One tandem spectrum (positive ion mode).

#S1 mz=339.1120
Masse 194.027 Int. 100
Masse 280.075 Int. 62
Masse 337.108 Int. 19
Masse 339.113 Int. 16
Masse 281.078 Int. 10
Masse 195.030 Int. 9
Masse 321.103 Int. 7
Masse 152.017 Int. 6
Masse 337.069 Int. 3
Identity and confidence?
Ranked ion formulas (unconfirmed): C14H19N4O4S+ (68% of fragment height). It comes off at 0.6 min.

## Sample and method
Species: Homo sapiens
Mass spectrometer: impact
Run details: clinical group: healthy; method: C18 reverse phase, ESI positive, Maxis Impact HD; material: feces; extract: ethanol-water (9:1); time: day 0
Title: Malawi Legume Study
